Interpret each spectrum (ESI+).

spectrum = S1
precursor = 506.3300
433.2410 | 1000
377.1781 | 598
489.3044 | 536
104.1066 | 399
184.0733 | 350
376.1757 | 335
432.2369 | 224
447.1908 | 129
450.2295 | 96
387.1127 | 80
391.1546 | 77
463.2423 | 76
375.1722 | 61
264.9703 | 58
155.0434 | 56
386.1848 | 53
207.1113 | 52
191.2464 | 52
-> Precursor loses NH3 to 489.3044. Low-mass fragments fit 104.1066 C5H14NO+. Commonly read as 104.1066 (choline), though other structures fit. Observed at 6.1 min.

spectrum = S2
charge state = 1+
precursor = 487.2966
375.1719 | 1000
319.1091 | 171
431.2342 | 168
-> [M+H]+ of C29H43O4P; best candidate, uncertain: CC(C)(C)c1cc2c(c(C(C)(C)C)c1)OP(=O)(O)Oc1c(cc(C(C)(C)C)cc1C(C)(C)C)C2. Observed at 4.9 min.
Peak assignments: 319.1091 C17H20O4P+ loss of C12H24; 375.1719 C21H28O4P+ loss of C8H16; 431.2342 C25H36O4P+ loss of C4H8
Candidates for C29H43O4P [M+H]+, with the chance of each: CC(C)(C)c1cc2c(c(C(C)(C)C)c1)OP(=O)(O)Oc1c(cc(C(C)(C)C)cc1C(C)(C)C)C2, p=0.53; CC(C)(C)c1ccc2c(C(C)(C)C)c1Cc1c(C(C)(C)C)ccc(c1C(C)(C)C)OP(=O)(O)O2, p=0.04; COP1(=O)Oc2c(cc(C(C)(C)C)cc2C(C)(C)C)-c2cc(C(C)(C)C)cc(C(C)(C)C)c2O1, p=0.04; CC(C)(C)c1cc2c(c(C(C)(C)C)c1)Cc1c(cc(C(C)(C)C)cc1C(C)(C)C)OP(=O)(O)O2, p=0.04; not listed, p=0.35

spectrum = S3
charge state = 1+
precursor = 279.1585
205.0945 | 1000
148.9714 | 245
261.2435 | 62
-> Tentative composition C16H23O4+. Some main peaks are unassigned, so the spectrum may be mixed. Observed at 4.4 min.

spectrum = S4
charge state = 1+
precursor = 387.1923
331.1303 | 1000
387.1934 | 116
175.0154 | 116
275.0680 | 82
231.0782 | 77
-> Formula candidates: C19H32O6P+ (100% of fragment height); C24H28NaO3+ (100% of fragment height). Assuming C19H32O6P+: assigned ions: 331.1303 C15H24O6P+, 275.0680 C11H16O6P+, 231.0782 C10H16O4P+, 175.0154 C6H8O4P+. Precursor loses C4H8 to 331.1303. Observed at 4.5 min.

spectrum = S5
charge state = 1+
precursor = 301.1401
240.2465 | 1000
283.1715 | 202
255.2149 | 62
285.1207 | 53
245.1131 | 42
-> Composition C16H22NaO4+; not identified further. This ion alone may not settle the call. Some main peaks are unassigned, so the spectrum may be mixed. Observed at 6.3 min.

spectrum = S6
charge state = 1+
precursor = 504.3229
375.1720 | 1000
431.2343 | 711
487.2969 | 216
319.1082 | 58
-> Tentative composition C29H47NO4P+. Observed at 6.4 min.
Peak assignments: 319.1082 C17H20O4P+ loss of C12H27N; 375.1720 C21H28O4P+ loss of C8H19N; 431.2343 C25H36O4P+ loss of C4H11N; 487.2969 C29H44O4P+ loss of NH3
Candidates for C29H43O4P [M+NH4]+, with the chance of each: CC(C)(C)c1cc2c(c(C(C)(C)C)c1)OP(=O)(O)Oc1c(cc(C(C)(C)C)cc1C(C)(C)C)C2, p=0.47; not listed, p=0.53

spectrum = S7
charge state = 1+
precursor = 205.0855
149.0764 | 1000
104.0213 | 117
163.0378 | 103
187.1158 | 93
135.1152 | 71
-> Tentative composition C12H13O3+. A better scan would help confirm this. Some main peaks are unassigned, so the spectrum may be mixed. Observed at 6.1 min.

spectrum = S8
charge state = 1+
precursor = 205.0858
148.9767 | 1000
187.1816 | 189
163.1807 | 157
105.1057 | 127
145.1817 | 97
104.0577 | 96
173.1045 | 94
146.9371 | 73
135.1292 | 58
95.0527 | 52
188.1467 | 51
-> Tentative composition C12H13O3+. A better scan would help confirm this. Some main peaks are unassigned, so the spectrum may be mixed. Observed at 5.1 min.

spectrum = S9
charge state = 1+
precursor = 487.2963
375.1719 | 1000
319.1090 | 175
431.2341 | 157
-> [M+H]+ of C29H43O4P; best candidate, uncertain: CC(C)(C)c1cc2c(c(C(C)(C)C)c1)OP(=O)(O)Oc1c(cc(C(C)(C)C)cc1C(C)(C)C)C2. Observed at 6.3 min.
Peak assignments: 319.1090 C17H20O4P+ loss of C12H24; 375.1719 C21H28O4P+ loss of C8H16; 431.2341 C25H36O4P+ loss of C4H8
Candidates for C29H43O4P [M+H]+, with the chance of each: CC(C)(C)c1cc2c(c(C(C)(C)C)c1)OP(=O)(O)Oc1c(cc(C(C)(C)C)cc1C(C)(C)C)C2, p=0.53; CC(C)(C)c1ccc2c(C(C)(C)C)c1Cc1c(C(C)(C)C)ccc(c1C(C)(C)C)OP(=O)(O)O2, p=0.04; COP1(=O)Oc2c(cc(C(C)(C)C)cc2C(C)(C)C)-c2cc(C(C)(C)C)cc(C(C)(C)C)c2O1, p=0.04; CC(C)(C)c1cc2c(c(C(C)(C)C)c1)Cc1c(cc(C(C)(C)C)cc1C(C)(C)C)OP(=O)(O)O2, p=0.04; not listed, p=0.35

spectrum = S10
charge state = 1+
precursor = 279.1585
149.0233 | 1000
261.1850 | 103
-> C16H23O4+; most likely C16H22O4 as [M+H]+. No structure assigned. A better scan would help confirm this. Observed at 5.8 min.
Peak assignments: 149.0233 C8H5O3+ loss of C8H18O
Candidates for C16H22O4 [M+H]+, with the chance of each: Dibutyl phthalate, CCCCOC(=O)c1ccccc1C(=O)OCCCC, p=0.27; Octyl hydrogen phthalate, CCCCCCCCOC(=O)c1ccccc1C(=O)O, p=0.08; Diisobutyl phthalate, CC(C)COC(=O)c1ccccc1C(=O)OCC(C)C, p=0.07; MEHP, CCCCC(CC)COC(=O)c1ccccc1C(=O)O, p=0.07; not listed, p=0.51

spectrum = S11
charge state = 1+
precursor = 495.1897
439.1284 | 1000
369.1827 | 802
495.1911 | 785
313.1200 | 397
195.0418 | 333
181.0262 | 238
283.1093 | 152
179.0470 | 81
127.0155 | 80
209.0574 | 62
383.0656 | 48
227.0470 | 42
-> Formula candidates: C21H37O9P2+ (100% of fragment height). If right, neutral C21H36O9P2, [M+H]+. Assuming C21H37O9P2+: fragment formulas: 439.1284 C17H29O9P2+, 383.0656 C13H21O9P2+, 369.1827 C19H30O5P+, 313.1200 C15H22O5P+, 283.1093 C14H20O4P+, 227.0470 C10H12O4P+, 209.0574 C7H14O5P+, 195.0418 C6H12O5P+, 181.0262 C5H10O5P+, 179.0470 C6H12O4P+, 127.0155 C2H8O4P+. Precursor loses C4H8 to 439.1284. Observed at 4.5 min.

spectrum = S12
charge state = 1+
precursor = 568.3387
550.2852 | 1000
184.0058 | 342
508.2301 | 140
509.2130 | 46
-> Tentative composition C30H51NO7P+. A better scan would help confirm this. Some main peaks are unassigned, so the spectrum may be mixed. Observed at 6.4 min.

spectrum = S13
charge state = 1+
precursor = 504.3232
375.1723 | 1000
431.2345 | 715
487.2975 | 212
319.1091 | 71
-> Tentative composition C29H47NO4P+. Observed at 5.1 min.
Peak assignments: 319.1091 C17H20O4P+ loss of C12H27N; 375.1723 C21H28O4P+ loss of C8H19N; 431.2345 C25H36O4P+ loss of C4H11N; 487.2975 C29H44O4P+ loss of NH3
Candidates for C29H43O4P [M+NH4]+, with the chance of each: CC(C)(C)c1cc2c(c(C(C)(C)C)c1)OP(=O)(O)Oc1c(cc(C(C)(C)C)cc1C(C)(C)C)C2, p=0.47; not listed, p=0.53

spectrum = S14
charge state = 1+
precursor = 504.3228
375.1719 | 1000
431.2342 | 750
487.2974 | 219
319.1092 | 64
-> Tentative composition C29H47NO4P+. Observed at 5.8 min.
Peak assignments: 319.1092 C17H20O4P+ loss of C12H27N; 375.1719 C21H28O4P+ loss of C8H19N; 431.2342 C25H36O4P+ loss of C4H11N; 487.2974 C29H44O4P+ loss of NH3
Candidates for C29H43O4P [M+NH4]+, with the chance of each: CC(C)(C)c1cc2c(c(C(C)(C)C)c1)OP(=O)(O)Oc1c(cc(C(C)(C)C)cc1C(C)(C)C)C2, p=0.47; not listed, p=0.53

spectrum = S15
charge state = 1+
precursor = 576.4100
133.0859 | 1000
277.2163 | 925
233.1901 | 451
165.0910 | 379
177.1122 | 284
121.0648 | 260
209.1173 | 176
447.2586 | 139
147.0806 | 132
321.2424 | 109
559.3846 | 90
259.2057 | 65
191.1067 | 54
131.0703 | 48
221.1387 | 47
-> [M+NH4]+ of C30H54O9; best candidate, uncertain: Anapoe-X-114, CC(C)(C)CC(C)(C)c1ccc(OCCOCCOCCOCCOCCOCCOCCOCCO)cc1. Observed at 5.8 min.
Peak assignments: 121.0648 C8H9O+; 131.0703 C6H11O3+; 133.0859 C6H13O3+; 147.0806 C10H11O+; 165.0910 C10H13O2+; 177.1122 C8H17O4+; 191.1067 C12H15O2+; 209.1173 C12H17O3+; 221.1387 C10H21O5+; 233.1901 C16H25O+; 259.2057 C18H27O+; 277.2163 C18H29O2+; 447.2586 C22H39O9+ loss of C8H19N; 559.3846 C30H55O9+ loss of NH3
Candidates for C30H54O9 [M+NH4]+, with the chance of each: Anapoe-X-114, CC(C)(C)CC(C)(C)c1ccc(OCCOCCOCCOCCOCCOCCOCCOCCO)cc1, p=0.61; not listed, p=0.39

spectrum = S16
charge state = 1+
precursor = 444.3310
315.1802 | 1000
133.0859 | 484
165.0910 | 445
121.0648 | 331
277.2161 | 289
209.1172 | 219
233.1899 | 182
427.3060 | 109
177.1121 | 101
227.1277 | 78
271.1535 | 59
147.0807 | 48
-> Likely CC(C)(C)CC(C)(C)c1ccc(OCCOCCOCCOCCOCCO)cc1 (C24H42O6, [M+NH4]+). Observed at 6.2 min.
Peak assignments: 121.0648 C8H9O+; 147.0807 C10H11O+; 165.0910 C10H13O2+; 209.1172 C12H17O3+; 227.1277 C12H19O4+; 233.1899 C16H25O+ (*CCOc1ccc(C(C)(C)CC(C)(C)C)cc1); 271.1535 C14H23O5+ loss of C10H23NO; 315.1802 C16H27O6+ (*c1ccc(OCCOCCOCCOCCOCCO)cc1); 427.3060 C24H43O6+ loss of NH3
Candidates for C24H42O6 [M+NH4]+, with the chance of each: CC(C)(C)CC(C)(C)c1ccc(OCCOCCOCCOCCOCCO)cc1, p=0.71; CCCCCC(C)(C)c1ccc(OCCOCCOCCOCCOCCO)cc1, p=0.04; not listed, p=0.25

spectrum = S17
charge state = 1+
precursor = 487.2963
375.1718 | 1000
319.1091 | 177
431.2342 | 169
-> [M+H]+ of C29H43O4P; best candidate, uncertain: CC(C)(C)c1cc2c(c(C(C)(C)C)c1)OP(=O)(O)Oc1c(cc(C(C)(C)C)cc1C(C)(C)C)C2. Observed at 5.5 min.
Peak assignments: 319.1091 C17H20O4P+ loss of C12H24; 375.1718 C21H28O4P+ loss of C8H16; 431.2342 C25H36O4P+ loss of C4H8
Candidates for C29H43O4P [M+H]+, with the chance of each: CC(C)(C)c1cc2c(c(C(C)(C)C)c1)OP(=O)(O)Oc1c(cc(C(C)(C)C)cc1C(C)(C)C)C2, p=0.54; CC(C)(C)c1ccc2c(C(C)(C)C)c1Cc1c(C(C)(C)C)ccc(c1C(C)(C)C)OP(=O)(O)O2, p=0.04; COP1(=O)Oc2c(cc(C(C)(C)C)cc2C(C)(C)C)-c2cc(C(C)(C)C)cc(C(C)(C)C)c2O1, p=0.04; CC(C)(C)c1cc2c(c(C(C)(C)C)c1)Cc1c(cc(C(C)(C)C)cc1C(C)(C)C)OP(=O)(O)O2, p=0.04; not listed, p=0.34

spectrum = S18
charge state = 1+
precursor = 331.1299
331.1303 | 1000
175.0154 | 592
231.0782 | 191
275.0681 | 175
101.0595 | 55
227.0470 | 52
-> Tentative composition C15H24O6P+. Observed at 4.5 min.
Peak assignments: 101.0595 C5H9O2+; 175.0154 C6H8O4P+ loss of C9H16O2; 227.0470 C10H12O4P+ loss of C5H12O2; 231.0782 C10H16O4P+ loss of C5H8O2; 275.0681 C11H16O6P+ loss of C4H8; 331.1303 precursor
Candidates for C15H23O6P [M+H]+, with the chance of each: CCCCOP(=O)(OCC1(CO)COC1)Oc1ccccc1 (in silico), p=0.15; not listed, p=0.85

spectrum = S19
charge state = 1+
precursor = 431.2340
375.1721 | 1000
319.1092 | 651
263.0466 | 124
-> Formula candidates: C25H36O4P+ (95% of fragment height). Precursor loses C4H8 to 375.1721. Observed at 5.6 min.

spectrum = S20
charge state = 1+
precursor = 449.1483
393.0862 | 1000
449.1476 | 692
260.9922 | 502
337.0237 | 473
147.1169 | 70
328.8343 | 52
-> Formula candidates: C19H31O8P2+ (84% of fragment height); C24H27NaO5P+ (84% of fragment height). Precursor loses C4H8 to 393.0862. Low-mass fragments fit 147.1169 C11H15+. Observed at 5.2 min.

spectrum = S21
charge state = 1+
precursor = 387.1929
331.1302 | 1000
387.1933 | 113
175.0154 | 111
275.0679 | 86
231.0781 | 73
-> Formula candidates: C19H32O6P+ (100% of fragment height). Precursor loses C4H8 to 331.1302. Observed at 5.0 min.

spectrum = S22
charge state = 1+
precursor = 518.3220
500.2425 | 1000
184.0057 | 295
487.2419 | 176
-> Composition C26H49NO7P+; not identified further. A better scan would help confirm this. Some main peaks are unassigned, so the spectrum may be mixed. Observed at 6.1 min.

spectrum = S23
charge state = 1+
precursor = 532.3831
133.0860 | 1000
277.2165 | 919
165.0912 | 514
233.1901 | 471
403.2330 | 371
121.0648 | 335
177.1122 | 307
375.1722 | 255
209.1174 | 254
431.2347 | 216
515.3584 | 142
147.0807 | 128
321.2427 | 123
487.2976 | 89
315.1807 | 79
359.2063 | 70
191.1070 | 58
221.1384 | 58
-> Likely CC(C)(C)CC(C)(C)c1ccc(OCCOCCOCCOCCOCCOCCOCCO)cc1 (C28H50O8, [M+NH4]+). Observed at 5.9 min.
Peak assignments: 121.0648 C8H9O+; 147.0807 C10H11O+; 165.0912 C10H13O2+; 191.1070 C12H15O2+; 209.1174 C12H17O3+; 233.1901 C16H25O+ (*CCOc1ccc(C(C)(C)CC(C)(C)C)cc1); 277.2165 C18H29O2+ (*CCOCCOc1ccc(C(C)(C)CC(C)(C)C)cc1); 315.1807 C16H27O6+; 359.2063 C18H31O7+ loss of C10H23NO; 403.2330 C20H35O8+ (*c1ccc(OCCOCCOCCOCCOCCOCCOCCO)cc1); 515.3584 C28H51O8+ loss of NH3
Candidates for C28H50O8 [M+NH4]+, with the chance of each: CC(C)(C)CC(C)(C)c1ccc(OCCOCCOCCOCCOCCOCCOCCO)cc1, p=0.73; not listed, p=0.27

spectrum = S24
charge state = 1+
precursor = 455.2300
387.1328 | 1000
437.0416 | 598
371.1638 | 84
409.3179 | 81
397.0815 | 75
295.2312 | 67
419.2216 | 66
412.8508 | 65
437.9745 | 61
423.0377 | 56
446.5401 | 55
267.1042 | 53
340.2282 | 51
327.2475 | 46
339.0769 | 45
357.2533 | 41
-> Tentative composition C25H27N8O+. A better scan would help confirm this. Some main peaks are unassigned, so the spectrum may be mixed. Observed at 4.7 min.

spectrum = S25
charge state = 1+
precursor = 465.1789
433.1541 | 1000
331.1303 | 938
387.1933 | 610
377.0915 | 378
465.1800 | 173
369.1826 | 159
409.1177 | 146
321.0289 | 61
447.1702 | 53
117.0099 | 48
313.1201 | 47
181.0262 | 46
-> Formula candidates: C20H35O8P2+ (100% of fragment height). If right, neutral C20H34O8P2, [M+H]+. Assuming C20H35O8P2+: peaks explained: 447.1702 C20H33O7P2+, 433.1541 C19H31O7P2+, 409.1177 C16H27O8P2+, 377.0915 C15H23O7P2+, 369.1826 C19H30O5P+, 321.0289 C11H15O7P2+, 313.1201 C15H22O5P+, 181.0262 C5H10O5P+. Precursor loses CH4O to 433.1541, C4H8 to 409.1177. Observed at 4.4 min.

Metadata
Instrument: LTQ Velos ETD
Method: LC-MS/MS lipidomics positive mode
Run type: pooled QC
Project: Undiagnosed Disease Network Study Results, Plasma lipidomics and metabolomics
